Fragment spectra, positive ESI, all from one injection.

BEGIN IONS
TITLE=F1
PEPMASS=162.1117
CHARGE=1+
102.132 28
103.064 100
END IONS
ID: Best ion formula, uncertain: C7H16NO3+. This scan alone may not settle the call. Confidence 0.81. RT 117 s.

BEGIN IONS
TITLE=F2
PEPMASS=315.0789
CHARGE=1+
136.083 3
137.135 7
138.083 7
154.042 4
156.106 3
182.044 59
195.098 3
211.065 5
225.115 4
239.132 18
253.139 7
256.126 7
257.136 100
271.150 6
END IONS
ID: The ion is C10H16N2NaO8+. This scan alone may not settle the call. Much of the strong signal is not assigned to this ion. RT 117 s.

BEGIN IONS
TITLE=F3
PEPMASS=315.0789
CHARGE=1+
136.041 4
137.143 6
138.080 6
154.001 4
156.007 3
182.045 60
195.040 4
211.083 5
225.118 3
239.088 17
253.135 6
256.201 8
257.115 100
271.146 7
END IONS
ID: The ion is C10H16N2NaO8+. This scan alone may not settle the call. Much of the strong signal is not assigned to this ion. RT 118 s.

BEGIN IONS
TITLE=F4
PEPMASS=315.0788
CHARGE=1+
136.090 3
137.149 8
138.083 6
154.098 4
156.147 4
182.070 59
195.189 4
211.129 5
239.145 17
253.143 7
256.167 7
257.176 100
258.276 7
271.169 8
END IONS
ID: The ion is C10H16N2NaO8+. This scan alone may not settle the call. Much of the strong signal is not assigned to this ion. RT 119 s.

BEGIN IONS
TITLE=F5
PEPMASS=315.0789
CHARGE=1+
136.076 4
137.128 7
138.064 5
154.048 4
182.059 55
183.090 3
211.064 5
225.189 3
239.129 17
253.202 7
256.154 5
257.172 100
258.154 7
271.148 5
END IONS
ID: The ion is C10H16N2NaO8+. This scan alone may not settle the call. Much of the strong signal is not assigned to this ion. RT 120 s.

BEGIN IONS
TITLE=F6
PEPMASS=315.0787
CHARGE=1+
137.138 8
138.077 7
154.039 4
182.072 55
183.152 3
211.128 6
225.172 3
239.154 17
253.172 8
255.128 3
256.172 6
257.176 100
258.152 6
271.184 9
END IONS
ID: Best ion formula, uncertain: C10H16N2NaO8+. This scan alone may not settle the call. Much of the strong signal is not assigned to this ion. RT 121 s.

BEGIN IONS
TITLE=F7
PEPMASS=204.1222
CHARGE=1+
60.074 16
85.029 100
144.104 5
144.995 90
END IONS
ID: The ion is C9H18NO4+. This scan alone may not settle the call. Much of the strong signal is not assigned to this ion. RT 121 s.

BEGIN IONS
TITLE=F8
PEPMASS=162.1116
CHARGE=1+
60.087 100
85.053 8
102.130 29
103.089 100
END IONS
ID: Best ion formula, uncertain: C7H16NO3+. This scan alone may not settle the call. Much of the strong signal is not assigned to this ion. RT 121 s.

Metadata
Sample origin: Homo sapiens
MS platform: LTQ Orbitrap Velos (Thermo Scientific)
Preparation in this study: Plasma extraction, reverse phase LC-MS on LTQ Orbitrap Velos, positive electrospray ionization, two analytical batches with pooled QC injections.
Run details: material: maternal plasma
Project: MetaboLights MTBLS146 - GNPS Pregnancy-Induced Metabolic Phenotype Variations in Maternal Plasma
